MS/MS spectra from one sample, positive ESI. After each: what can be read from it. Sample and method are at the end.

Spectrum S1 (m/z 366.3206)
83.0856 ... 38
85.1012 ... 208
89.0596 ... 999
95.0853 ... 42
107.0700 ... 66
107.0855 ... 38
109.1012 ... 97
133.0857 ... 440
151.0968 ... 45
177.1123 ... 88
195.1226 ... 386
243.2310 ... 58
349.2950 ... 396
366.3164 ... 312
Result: Low-mass fragments fit 109.1012 C8H13+, 107.0700 C4H11O3+, 89.0596 C4H9O2+, 85.1012 C6H13+. Often a marker: 89.0596 (polyethylene glycol unit); isomers are possible. No confident formula. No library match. tR 10.7 min.

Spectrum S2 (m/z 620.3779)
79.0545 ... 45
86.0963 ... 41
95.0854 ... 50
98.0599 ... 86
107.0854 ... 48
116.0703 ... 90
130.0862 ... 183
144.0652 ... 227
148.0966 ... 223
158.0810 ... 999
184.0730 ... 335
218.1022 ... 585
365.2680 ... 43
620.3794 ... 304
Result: Low-mass fragments fit 158.0810 C7H12NO3+, 148.0966 C6H14NO3+, 144.0652 C6H10NO3+, 130.0862 C6H12NO2+, 116.0703 C5H10NO2+, 98.0599 C5H8NO+, 95.0854 C7H11+. No confident formula. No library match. tR 10.6 min.

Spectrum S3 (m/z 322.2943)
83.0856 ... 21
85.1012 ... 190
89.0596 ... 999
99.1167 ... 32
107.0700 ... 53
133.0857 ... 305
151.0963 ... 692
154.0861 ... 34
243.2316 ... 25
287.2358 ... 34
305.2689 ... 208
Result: Low-mass fragments fit 151.0963 C6H15O4+, 107.0700 C4H11O3+, 89.0596 C4H9O2+, 85.1012 C6H13+. Often a marker: 89.0596 (polyethylene glycol unit); isomers are possible. No confident formula. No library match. tR 10.7 min.

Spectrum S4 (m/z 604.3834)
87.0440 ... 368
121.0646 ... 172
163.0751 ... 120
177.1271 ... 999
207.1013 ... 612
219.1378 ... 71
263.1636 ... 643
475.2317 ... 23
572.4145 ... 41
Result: Low-mass fragments fit 121.0646 C8H9O+, 87.0440 C4H7O2+. No confident formula. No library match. tR 10.6 min.

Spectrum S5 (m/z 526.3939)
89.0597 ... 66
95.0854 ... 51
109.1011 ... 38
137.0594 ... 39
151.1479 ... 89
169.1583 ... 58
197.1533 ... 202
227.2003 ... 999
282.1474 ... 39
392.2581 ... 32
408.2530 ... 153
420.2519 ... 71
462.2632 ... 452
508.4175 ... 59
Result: Low-mass fragments fit 169.1583 C11H21O+, 151.1479 C11H19+, 95.0854 C7H11+, 89.0597 C4H9O2+. No confident formula. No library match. tR 10.6 min.

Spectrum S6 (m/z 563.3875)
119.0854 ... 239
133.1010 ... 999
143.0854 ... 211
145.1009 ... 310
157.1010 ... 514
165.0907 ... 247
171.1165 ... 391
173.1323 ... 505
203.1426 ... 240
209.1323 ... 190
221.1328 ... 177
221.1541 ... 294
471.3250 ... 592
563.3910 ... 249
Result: Low-mass fragments fit 173.1323 C13H17+, 171.1165 C13H15+, 157.1010 C12H13+, 143.0854 C11H11+, 119.0854 C9H11+. No confident formula. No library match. tR 10.6 min.

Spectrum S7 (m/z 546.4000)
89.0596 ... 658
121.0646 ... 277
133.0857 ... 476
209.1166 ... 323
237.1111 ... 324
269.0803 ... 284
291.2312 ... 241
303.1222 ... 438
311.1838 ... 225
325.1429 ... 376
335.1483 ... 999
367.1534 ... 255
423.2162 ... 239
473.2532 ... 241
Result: Low-mass fragments fit 121.0646 C8H9O+, 89.0596 C4H9O2+. Often a marker: 89.0596 (polyethylene glycol unit); isomers are possible. No confident formula. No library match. tR 10.7 min.

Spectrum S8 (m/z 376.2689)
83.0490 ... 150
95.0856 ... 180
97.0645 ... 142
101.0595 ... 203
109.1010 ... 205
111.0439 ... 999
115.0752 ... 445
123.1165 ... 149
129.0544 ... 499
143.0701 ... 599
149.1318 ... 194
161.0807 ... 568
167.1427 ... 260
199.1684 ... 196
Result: Low-mass fragments fit 167.1427 C11H19O+, 161.0807 C7H13O4+, 143.0701 C7H11O3+, 129.0544 C6H9O3+, 123.1165 C9H15+, 115.0752 C6H11O2+, 111.0439 C6H7O2+, 109.1010 C8H13+, 101.0595 C5H9O2+, 97.0645 C6H9O+, 95.0856 C7H11+, 83.0490 C5H7O+. No confident formula. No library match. tR 10.6 min.
